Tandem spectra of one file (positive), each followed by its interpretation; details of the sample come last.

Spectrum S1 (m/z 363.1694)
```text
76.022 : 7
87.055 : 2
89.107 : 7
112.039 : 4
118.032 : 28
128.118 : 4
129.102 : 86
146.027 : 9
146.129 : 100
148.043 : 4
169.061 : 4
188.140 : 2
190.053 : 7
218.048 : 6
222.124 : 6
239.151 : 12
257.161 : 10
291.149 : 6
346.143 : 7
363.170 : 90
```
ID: Ion C14H27N4O5S+, likely [M+H]+ of C14H26N4O5S; structure open. Likely class: Carboxylic acids and derivatives. (p = 0.74). Elutes at 0.6 min.
Peak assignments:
76.022: C2H6NS+
89.107: C4H13N2+
118.032: C4H8NOS+
128.118: C6H14N3+
129.102: C6H13N2O+
146.027: C5H8NO2S+
146.129: C6H16N3O+
148.043: C5H10NO2S+
190.053: C7H12NO3S+
218.048: C8H12NO4S+
222.124: C11H16N3O2+
239.151: C11H19N4O2+
257.161: C11H21N4O3+
291.149: C11H23N4O3S+ (C3H4O2 lost)
346.143: C14H24N3O5S+ (NH3 lost)
363.170: C14H27N4O5S+ (precursor)

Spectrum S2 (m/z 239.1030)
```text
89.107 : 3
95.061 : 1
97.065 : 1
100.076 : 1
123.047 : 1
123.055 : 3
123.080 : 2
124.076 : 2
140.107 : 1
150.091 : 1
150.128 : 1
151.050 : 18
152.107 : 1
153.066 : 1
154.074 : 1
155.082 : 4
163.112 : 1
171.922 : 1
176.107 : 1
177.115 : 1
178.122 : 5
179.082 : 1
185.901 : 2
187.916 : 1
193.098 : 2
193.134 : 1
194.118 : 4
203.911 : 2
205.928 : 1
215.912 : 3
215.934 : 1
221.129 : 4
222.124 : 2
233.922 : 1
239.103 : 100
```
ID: Ion C11H15N2O4+, likely [M+H]+ of C11H14N2O4; structure open. (p = 0.84). Elutes at 0.6 min.
Peak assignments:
95.061: C5H7N2+
100.076: C5H10NO+
123.055: C6H7N2O+
123.080: C8H11O+
124.076: C7H10NO+
150.091: C9H12NO+ (C2H3NO3 lost)
151.050: C7H7N2O2+ (C4H8O2 lost)
153.066: C7H9N2O2+ (C4H6O2 lost)
155.082: C7H11N2O2+ (C4H4O2 lost)
193.098: C10H13N2O2+ (CH2O2 lost)
239.103: C11H15N2O4+ (precursor)

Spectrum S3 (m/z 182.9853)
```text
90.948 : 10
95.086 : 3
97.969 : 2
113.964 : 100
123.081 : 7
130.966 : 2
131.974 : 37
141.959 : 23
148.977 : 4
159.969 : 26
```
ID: Likely inorganic or metal-containing ion. (p = 0.80). Elutes at 0.6 min.

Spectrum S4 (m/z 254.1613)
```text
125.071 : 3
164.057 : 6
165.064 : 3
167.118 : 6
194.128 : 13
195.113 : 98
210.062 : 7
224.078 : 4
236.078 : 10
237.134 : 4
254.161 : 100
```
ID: [M+H]+ of C11H19N5O2; a weak lead is Verpacamide A, NC(N)=NCCCC1NC(=O)C2CCCN2C1=O or something close to it. Likely class: Carboxylic acids and derivatives. (p = 0.58). Elutes at 0.6 min.
Peak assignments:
167.118: C9H15N2O+ (C2H5N3O lost)
194.128: C10H16N3O+ (CH4N2O lost)
195.113: C10H15N2O2+ (CH5N3 lost)
237.134: C11H17N4O2+ (NH3 lost)
254.161: C11H20N5O2+ (precursor)
Ranked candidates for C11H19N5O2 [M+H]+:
Verpacamide A, NC(N)=NCCCC1NC(=O)C2CCCN2C1=O, p=0.58
something else, p=0.42

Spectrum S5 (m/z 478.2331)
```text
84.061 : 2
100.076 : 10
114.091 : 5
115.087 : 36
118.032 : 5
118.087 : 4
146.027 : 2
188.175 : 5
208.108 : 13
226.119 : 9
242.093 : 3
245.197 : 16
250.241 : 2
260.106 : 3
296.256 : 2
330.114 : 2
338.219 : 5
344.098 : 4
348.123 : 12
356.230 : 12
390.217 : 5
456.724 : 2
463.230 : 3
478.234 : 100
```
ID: Low-mass fragments fit 118.087 C5H12NO2+, 115.087 C5H11N2O+, 114.091 C6H12NO+, 100.076 C5H10NO+. Elutes at 0.7 min.

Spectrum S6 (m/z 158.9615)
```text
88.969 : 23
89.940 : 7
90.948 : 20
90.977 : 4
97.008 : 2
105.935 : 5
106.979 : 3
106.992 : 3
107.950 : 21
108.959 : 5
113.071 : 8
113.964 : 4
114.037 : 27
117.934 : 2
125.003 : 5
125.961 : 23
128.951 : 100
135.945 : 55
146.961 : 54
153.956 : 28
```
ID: Likely inorganic or metal-containing ion. (p = 0.80). Elutes at 0.7 min.

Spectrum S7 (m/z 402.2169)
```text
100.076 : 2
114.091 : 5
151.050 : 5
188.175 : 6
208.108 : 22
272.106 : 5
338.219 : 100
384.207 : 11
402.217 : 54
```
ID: Losses from the precursor: H2O to 384.207. Elutes at 1.1 min.

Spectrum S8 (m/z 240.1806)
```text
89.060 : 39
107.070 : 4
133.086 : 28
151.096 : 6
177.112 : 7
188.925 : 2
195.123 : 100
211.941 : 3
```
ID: Likely 3,6,9,12-Tetraoxatetradecan-1-ol, CCOCCOCCOCCOCCO (C10H22O5, [M+NH4]+). Likely class: Organooxygen compounds. (p = 0.73). Elutes at 1.1 min.
Peak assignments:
89.060: C4H9O2+
151.096: C6H15O4+ (piece *OCCOCCOCCO)
177.112: C8H17O4+ (C2H9NO lost)
195.123: C8H19O5+ (C2H7N lost)
Ranked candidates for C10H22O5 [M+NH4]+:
3,6,9,12-Tetraoxatetradecan-1-ol, CCOCCOCCOCCOCCO, p=0.73
something else, p=0.27

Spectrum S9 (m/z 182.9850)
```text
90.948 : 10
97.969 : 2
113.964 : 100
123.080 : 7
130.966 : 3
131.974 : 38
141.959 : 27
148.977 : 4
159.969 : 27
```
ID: Likely inorganic or metal-containing ion. (p = 0.80). Elutes at 1.2 min.

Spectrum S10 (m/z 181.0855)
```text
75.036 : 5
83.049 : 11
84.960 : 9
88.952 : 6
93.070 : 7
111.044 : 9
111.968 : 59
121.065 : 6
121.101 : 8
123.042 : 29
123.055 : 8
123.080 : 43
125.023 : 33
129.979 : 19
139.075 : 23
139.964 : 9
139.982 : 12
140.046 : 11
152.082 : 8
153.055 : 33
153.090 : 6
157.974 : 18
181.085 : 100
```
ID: Composition C10H13O3+; not identified further. (p = 0.98). Elutes at 1.4 min.
Peak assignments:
83.049: C5H7O+ (C5H6O2 lost)
93.070: C7H9+ (C3H4O3 lost)
111.044: C6H7O2+ (C4H6O lost)
121.065: C8H9O+ (C2H4O2 lost)
123.080: C8H11O+ (C2H2O2 lost)
125.023: C6H5O3+ (C4H8 lost)
139.075: C8H11O2+ (C2H2O lost)
140.046: C7H8O3+•
153.055: C8H9O3+ (C2H4 lost)
153.090: C9H13O2+ (CO lost)
181.085: C10H13O3+ (precursor)

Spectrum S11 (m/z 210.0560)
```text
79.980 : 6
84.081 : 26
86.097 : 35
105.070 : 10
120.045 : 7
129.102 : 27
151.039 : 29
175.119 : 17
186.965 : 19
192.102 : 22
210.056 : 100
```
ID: Composition C8H13NNaO2S+; not identified further. This ion alone may not settle the call. Elutes at 1.9 min.

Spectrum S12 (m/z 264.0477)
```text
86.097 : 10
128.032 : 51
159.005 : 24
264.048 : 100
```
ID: [M+Na]+ of C10H11NO6; best candidate, uncertain: N-(2,3-Dihydroxybenzoyl)-serine, O=C(NC(CO)C(=O)O)c1cccc(O)c1O. (p = 0.57). Elutes at 2.0 min.
Peak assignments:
128.032: C3H7NNaO3+
159.005: C7H4NaO3+
264.048: C10H11NNaO6+ (precursor)
Ranked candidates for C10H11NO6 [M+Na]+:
N-(2,3-Dihydroxybenzoyl)-serine, O=C(NC(CO)C(=O)O)c1cccc(O)c1O, p=0.57
2-[(2,6-dihydroxybenzoyl)amino]-3-hydroxypropanoic acid, O=C(NC(CO)C(=O)O)c1c(O)cccc1O, p=0.07
2-[(3,4-dihydroxybenzoyl)amino]-3-hydroxypropanoic acid, O=C(NC(CO)C(=O)O)c1ccc(O)c(O)c1, p=0.03
something else, p=0.33

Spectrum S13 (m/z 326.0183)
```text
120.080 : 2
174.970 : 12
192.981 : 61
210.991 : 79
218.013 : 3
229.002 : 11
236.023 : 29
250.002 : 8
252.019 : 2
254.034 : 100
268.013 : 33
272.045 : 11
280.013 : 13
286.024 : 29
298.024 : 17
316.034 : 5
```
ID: Formula candidates: C11H14KNO6P+ (93% of fragment height). Losses from the precursor: CO to 298.024, CH2O2 to 280.013. Elutes at 2.1 min.

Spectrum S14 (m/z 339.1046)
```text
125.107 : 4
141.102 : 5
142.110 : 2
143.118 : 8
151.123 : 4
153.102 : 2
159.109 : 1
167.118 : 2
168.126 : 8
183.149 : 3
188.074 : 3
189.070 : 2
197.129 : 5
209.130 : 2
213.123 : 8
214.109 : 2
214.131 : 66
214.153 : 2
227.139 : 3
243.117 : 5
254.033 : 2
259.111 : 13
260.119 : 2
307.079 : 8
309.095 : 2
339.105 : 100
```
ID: Formula candidates: C12H23N2O5S2+ (91% of fragment height). Losses from the precursor: CH4O to 307.079. Low-mass fragments fit 125.107 C7H13N2+. Elutes at 2.2 min.

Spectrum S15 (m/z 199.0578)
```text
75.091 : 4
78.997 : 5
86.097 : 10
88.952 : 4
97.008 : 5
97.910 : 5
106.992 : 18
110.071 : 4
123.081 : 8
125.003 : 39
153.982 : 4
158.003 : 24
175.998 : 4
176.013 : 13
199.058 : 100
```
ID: No annotation. Elutes at 2.3 min.

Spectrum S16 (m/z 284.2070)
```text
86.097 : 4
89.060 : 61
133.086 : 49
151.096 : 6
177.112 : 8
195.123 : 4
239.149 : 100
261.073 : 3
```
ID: [M+NH4]+ of C12H26O6; best candidate, uncertain: 3,6,9,12,15-Pentaoxaheptadecan-1-ol, CCOCCOCCOCCOCCOCCO. Likely class: Organooxygen compounds. (p = 0.54). Elutes at 2.3 min.
Peak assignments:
89.060: C4H9O2+
133.086: C6H13O3+
151.096: C6H15O4+
239.149: C10H23O6+ (C2H7N lost)
Ranked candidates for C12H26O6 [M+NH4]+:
3,6,9,12,15-Pentaoxaheptadecan-1-ol, CCOCCOCCOCCOCCOCCO, p=0.54
something else, p=0.46

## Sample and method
Species: Escherichia coli
MS platform: Q Exactive
Preparation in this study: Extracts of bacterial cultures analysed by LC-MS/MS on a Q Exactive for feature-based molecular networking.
Strain: Nissle
Dataset: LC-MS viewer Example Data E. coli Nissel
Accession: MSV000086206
